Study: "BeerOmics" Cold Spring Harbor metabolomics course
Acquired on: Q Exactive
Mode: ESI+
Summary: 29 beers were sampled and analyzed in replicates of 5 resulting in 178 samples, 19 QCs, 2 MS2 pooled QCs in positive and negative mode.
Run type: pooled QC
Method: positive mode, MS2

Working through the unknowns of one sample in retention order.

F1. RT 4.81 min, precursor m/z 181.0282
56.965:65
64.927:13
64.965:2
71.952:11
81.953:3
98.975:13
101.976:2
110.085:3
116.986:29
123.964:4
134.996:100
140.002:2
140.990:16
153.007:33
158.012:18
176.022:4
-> Likely calcium adduct ion: CaC6H9N2O2+.

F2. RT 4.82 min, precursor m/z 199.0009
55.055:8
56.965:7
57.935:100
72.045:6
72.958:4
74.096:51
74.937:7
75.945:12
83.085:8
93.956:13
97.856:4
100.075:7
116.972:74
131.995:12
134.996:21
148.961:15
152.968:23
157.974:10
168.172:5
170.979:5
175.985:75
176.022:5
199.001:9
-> Reads as inorganic or metal-containing ion.

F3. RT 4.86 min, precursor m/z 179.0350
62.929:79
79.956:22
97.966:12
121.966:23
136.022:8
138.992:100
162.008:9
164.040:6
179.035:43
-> Reads as inorganic or metal-containing ion.

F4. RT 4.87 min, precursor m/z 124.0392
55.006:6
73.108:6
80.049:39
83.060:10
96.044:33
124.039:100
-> Tentatively nicotinic acid, O=C(O)c1cccnc1 or a related isomer (C6H5NO2, [M+H]+). Class: Pyridines and derivatives.
Possible structures for C6H5NO2 [M+H]+ (probability): nicotinic acid, O=C(O)c1cccnc1: 0.44; Isonicotinic acid, O=C(O)c1ccncc1: 0.19; other: 0.37
Fragment ions: 80.049 = C5H6N+ loss of CO2; 96.044 = C5H6NO+ loss of CO; 124.039 = C6H6NO2+ (precursor)

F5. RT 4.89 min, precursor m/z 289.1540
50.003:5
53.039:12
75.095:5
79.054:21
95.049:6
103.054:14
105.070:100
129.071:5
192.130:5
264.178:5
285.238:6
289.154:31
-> Likely formula C16H20N2O3 ([M+H]+, ion C16H21N2O3+).
Fragment ions: 50.003 = C3N+; 53.039 = C4H5+; 79.054 = C6H7+; 95.049 = C6H7O+; 103.054 = C8H7+; 105.070 = C8H9+; 289.154 = C16H21N2O3+ (precursor)

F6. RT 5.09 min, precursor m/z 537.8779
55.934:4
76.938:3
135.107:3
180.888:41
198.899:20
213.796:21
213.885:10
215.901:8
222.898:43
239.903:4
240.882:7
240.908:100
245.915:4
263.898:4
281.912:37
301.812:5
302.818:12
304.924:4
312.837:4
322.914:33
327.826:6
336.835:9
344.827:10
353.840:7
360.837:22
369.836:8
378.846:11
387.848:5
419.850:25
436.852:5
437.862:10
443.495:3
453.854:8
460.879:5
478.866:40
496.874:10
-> Reads as inorganic or metal-containing ion.

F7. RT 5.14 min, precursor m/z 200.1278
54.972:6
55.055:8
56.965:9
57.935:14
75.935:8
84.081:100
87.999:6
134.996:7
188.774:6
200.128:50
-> Likely formula C10H17NO3 ([M+H]+, ion C10H18NO3+).
Fragment ions: 55.055 = C4H7+; 84.081 = C5H10N+; 200.128 = C10H18NO3+ (precursor)

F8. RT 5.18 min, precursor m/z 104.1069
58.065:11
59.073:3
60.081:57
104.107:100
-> Tentatively Choline, C[N+](C)(C)CCO or a related isomer (C5H14NO, [M]+). Class: Organonitrogen compounds.
Possible structures for C5H14NO [M]+ (probability): Choline, C[N+](C)(C)CCO: 0.47; other: 0.53
Fragment ions: 58.065 = C3H8N+ loss of C2H6O; 60.081 = C3H10N+ loss of C2H4O; 104.107 = C5H14NO+ (precursor)
